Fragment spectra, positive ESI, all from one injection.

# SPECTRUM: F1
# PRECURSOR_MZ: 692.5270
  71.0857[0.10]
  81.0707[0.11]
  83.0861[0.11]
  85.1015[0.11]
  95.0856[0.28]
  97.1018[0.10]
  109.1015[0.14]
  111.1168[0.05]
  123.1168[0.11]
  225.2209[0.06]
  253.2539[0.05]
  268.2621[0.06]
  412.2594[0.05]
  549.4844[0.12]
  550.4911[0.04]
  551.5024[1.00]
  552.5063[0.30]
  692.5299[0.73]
By mass alone: 123.1168 C9H15+, 109.1015 C8H13+, 97.1018 C7H13+, 95.0856 C7H11+, 85.1015 C6H13+, 83.0861 C6H11+, 81.0707 C6H9+, 71.0857 C5H11+. Retention time: 986 s.

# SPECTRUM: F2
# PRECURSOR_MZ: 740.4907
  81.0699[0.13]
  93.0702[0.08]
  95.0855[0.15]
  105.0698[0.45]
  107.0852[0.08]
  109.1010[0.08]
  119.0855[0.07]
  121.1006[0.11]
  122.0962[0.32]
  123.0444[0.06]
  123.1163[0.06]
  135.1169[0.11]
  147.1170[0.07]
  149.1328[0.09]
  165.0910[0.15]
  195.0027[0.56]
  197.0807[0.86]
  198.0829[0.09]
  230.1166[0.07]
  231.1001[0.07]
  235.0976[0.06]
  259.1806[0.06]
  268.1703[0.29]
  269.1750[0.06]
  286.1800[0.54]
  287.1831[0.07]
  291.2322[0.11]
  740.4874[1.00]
By mass alone: 149.1328 C11H17+, 147.1170 C11H15+, 135.1169 C10H15+, 123.1163 C9H15+, 123.0444 C7H7O2+, 122.0962 C8H12N+, 121.1006 C9H13+, 119.0855 C9H11+, 109.1010 C8H13+, 107.0852 C8H11+, 105.0698 C8H9+, 95.0855 C7H11+, 93.0702 C7H9+, 81.0699 C6H9+. Retention time: 1215 s.

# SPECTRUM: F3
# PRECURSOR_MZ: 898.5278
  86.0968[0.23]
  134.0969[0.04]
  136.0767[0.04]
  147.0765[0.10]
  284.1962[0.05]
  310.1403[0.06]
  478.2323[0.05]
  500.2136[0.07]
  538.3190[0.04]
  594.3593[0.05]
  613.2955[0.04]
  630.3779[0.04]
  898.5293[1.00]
By mass alone: 147.0765 C5H11N2O3+, 134.0969 C9H12N+, 86.0968 C5H12N+. Retention time: 1323 s.

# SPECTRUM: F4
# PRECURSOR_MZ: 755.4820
  81.0695[0.04] (C6H9+)
  95.0855[0.05] (C7H11+)
  121.1011[0.06] (C9H13+)
  135.1163[0.05] (C10H15+)
  176.9925[0.03]
  195.0028[1.00] (C3H9NaO6P+)
  197.0815[0.04] (C10H13O4+)
  755.4819[0.48] (precursor)
Ion C39H73NaO10P+, likely [M+Na]+ of C39H73O10P; structure open. Class: Glycerophospholipids. Retention time: 1280 s.

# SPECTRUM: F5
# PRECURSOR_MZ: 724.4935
  81.0701[0.02]
  95.0853[0.02]
  105.0700[0.08] (C8H9+)
  169.0856[0.03]
  197.0807[0.98] (C10H13O4+)
  198.0847[0.10]
  212.1064[0.03]
  226.1225[0.05] (C15H16NO+)
  268.1694[1.00] (C18H22NO+)
  269.1734[0.20]
  270.1787[0.03]
  404.2966[0.02]
  528.4200[0.08]
  529.4217[0.04]
  540.4193[0.02]
  724.4924[0.21] (precursor)
Best ion formula, uncertain: C40H71NO8P+. This scan alone may not settle the call. Retention time: 1199 s.

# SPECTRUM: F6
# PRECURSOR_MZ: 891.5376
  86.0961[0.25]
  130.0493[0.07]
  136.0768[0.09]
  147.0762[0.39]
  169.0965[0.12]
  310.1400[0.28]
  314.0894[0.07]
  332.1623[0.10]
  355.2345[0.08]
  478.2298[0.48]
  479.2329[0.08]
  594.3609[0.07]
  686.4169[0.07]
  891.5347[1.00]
By mass alone: 147.0762 C5H11N2O3+, 130.0493 C5H8NO3+, 86.0961 C5H12N+. Retention time: 1316 s.

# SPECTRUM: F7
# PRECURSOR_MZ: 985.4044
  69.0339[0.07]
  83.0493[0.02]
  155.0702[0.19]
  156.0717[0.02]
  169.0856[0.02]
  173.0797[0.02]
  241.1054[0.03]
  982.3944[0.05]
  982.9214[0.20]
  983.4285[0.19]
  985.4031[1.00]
By mass alone: 83.0493 C5H7O+, 69.0339 C4H5O+. Retention time: 977 s.

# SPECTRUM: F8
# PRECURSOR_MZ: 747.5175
  81.0695[0.06] (C6H9+)
  83.0855[0.05] (C6H11+)
  95.0858[0.06] (C7H11+)
  97.1012[0.06] (C7H13+)
  102.0554[0.06]
  109.1008[0.06] (C8H13+)
  121.1005[0.04] (C9H13+)
  123.1161[0.06] (C9H15+)
  336.2077[0.06]
  406.2859[1.00]
  407.2878[0.23]
  547.4714[0.10] (C35H63O4+)
  548.4761[0.07]
  603.5327[0.12] (C39H71O4+)
  604.5413[0.10]
  747.5174[0.36] (precursor)
Ion C40H76O10P+, likely [M+H]+ of C40H75O10P; structure open. This scan alone may not settle the call. Retention time: 1194 s.

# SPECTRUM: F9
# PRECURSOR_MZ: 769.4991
  176.9915[0.05] (C3H7NaO5P+)
  195.0025[1.00] (C3H9NaO6P+)
  766.5369[0.22]
  767.5469[0.11]
  769.4980[0.53] (precursor)
Ion C40H75NaO10P+, likely [M+Na]+ of C40H75O10P; structure open. Class: Glycerophospholipids. Retention time: 1413 s.

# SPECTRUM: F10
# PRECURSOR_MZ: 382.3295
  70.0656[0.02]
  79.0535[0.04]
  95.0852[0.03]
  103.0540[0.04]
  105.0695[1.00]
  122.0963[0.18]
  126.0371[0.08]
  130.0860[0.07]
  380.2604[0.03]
Candidate ion formulas, none certain: C23H44NO3+ 0.53. Top candidate: [M+H]+ of C23H43NO3. Under C23H44NO3+: fragments: 130.0860 C6H12NO2+, 122.0963 C8H12N+, 105.0695 C8H9+. Retention time: 1095 s.

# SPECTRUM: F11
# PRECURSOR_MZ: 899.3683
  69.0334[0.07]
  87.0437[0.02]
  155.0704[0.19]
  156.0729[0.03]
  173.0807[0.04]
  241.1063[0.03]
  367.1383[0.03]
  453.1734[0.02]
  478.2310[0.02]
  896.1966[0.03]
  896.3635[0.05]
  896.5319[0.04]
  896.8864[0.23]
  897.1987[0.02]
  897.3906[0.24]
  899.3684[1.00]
By mass alone: 155.0704 C8H11O3+, 87.0437 C4H7O2+. Retention time: 945 s.

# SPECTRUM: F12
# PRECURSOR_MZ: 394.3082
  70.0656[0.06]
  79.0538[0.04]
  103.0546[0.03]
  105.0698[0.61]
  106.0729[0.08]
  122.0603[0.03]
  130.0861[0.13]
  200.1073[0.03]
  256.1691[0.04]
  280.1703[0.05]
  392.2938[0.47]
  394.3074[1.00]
Best ion formula, uncertain: C25H41NNaO+. Another ion of the same compound would help confirm this. Retention time: 1063 s.

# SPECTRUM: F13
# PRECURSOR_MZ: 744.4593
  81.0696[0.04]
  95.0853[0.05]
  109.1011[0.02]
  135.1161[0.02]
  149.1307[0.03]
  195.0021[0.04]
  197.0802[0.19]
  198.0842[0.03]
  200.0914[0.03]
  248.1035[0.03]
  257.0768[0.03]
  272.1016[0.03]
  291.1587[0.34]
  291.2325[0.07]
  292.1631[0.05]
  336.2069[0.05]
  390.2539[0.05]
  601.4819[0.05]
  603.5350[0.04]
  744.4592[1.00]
By mass alone: 135.1161 C10H15+, 109.1011 C8H13+, 95.0853 C7H11+, 81.0696 C6H9+. Retention time: 1236 s.

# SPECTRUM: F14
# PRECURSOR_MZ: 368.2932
  102.0916[0.11] (C5H12NO+)
  126.0375[0.05]
  368.2920[1.00] (precursor)
Ion C23H39NNaO+, likely [M+Na]+ of C23H39NO; structure open. Another ion of the same compound would help confirm this. Retention time: 1039 s.

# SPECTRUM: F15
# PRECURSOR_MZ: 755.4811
  81.0704[0.06] (C6H9+)
  83.0853[0.04] (C6H11+)
  95.0858[0.07] (C7H11+)
  109.1014[0.05] (C8H13+)
  121.1005[0.05] (C9H13+)
  135.1170[0.05] (C10H15+)
  157.0599[0.05]
  195.0028[1.00] (C3H9NaO6P+)
  197.0817[0.05] (C10H13O4+)
  256.2634[0.04]
  652.4964[0.18]
  755.4824[0.59] (precursor)
Ion C39H73NaO10P+, likely [M+Na]+ of C39H73O10P; structure open. Class: Glycerophospholipids. Retention time: 1233 s.

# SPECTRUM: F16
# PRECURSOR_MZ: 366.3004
  70.0653[0.51] (C4H8N+)
  130.0863[1.00] (C6H12NO2+)
  131.0887[0.05]
  366.2995[0.50] (precursor)
Ion C22H40NO3+, likely [M+H]+ of C22H39NO3; structure open. Retention time: 977 s.
Ranked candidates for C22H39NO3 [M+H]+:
- 15% CCCCCCC=CCCCCCCCC(=O)N1CCCC1C(=O)OC (in silico)
- 85% not listed

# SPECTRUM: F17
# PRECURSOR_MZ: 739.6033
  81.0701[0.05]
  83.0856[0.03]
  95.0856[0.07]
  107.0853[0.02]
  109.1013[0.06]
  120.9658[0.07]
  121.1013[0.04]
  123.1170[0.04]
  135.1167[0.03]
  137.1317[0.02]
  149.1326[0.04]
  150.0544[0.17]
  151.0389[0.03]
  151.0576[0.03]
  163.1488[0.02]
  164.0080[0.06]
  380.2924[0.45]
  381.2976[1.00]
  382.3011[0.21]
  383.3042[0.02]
By mass alone: 109.1013 C8H13+, 95.0856 C7H11+. Retention time: 1036 s.

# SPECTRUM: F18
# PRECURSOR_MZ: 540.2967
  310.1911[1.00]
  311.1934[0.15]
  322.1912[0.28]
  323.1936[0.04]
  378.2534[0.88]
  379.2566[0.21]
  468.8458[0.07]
Candidate ion formulas, none certain: C31H42NO7+ 0.30. Retention time: 1035 s.

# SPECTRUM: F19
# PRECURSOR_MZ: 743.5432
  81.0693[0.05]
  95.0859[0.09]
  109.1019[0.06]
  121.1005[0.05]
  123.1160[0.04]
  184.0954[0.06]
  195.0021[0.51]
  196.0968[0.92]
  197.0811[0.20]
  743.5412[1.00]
By mass alone: 121.1005 C9H13+, 109.1019 C8H13+, 95.0859 C7H11+, 81.0693 C6H9+. Retention time: 1295 s.

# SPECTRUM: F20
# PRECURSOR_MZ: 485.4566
  103.0755[0.05] (C5H11O2+)
  243.2317[1.00] (C15H31O2+)
  244.2346[0.12]
  322.1889[0.06]
  336.2073[0.11]
  483.3092[0.13]
Best ion formula, uncertain: C30H61O4+. Retention time: 1063 s.

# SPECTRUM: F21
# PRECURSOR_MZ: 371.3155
  79.0543[0.03]
  103.0544[0.03]
  105.0699[1.00] (C8H9+)
  122.0963[0.18]
  129.0542[0.03]
[M+H]+ of C22H42O4; best candidate, uncertain: Di(2-ethylhexyl) adipate, CCCCC(CC)COC(=O)CCCCC(=O)OCC(CC)CCCC. Class: Fatty Acyls. This scan alone may not settle the call. Retention time: 1126 s.
Ranked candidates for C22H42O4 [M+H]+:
- 66% Di(2-ethylhexyl) adipate, CCCCC(CC)COC(=O)CCCCC(=O)OCC(CC)CCCC
- 4% bis(2,2,4-trimethylpentyl) hexanedioate, CC(C)CC(C)(C)COC(=O)CCCCC(=O)OCC(C)(C)CC(C)C
- 3% Dioctyl adipate, CCCCCCCCOC(=O)CCCCC(=O)OCCCCCCCC
- 27% not listed

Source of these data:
Sample origin: Pseudoalteromonas
Mass spectrometer: impact II
Study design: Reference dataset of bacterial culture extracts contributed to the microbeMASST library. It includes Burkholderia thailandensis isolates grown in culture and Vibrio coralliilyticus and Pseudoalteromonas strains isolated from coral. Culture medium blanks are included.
This injection: extract: dried (lyophilized) material; material: bacterial culture from coral isolate
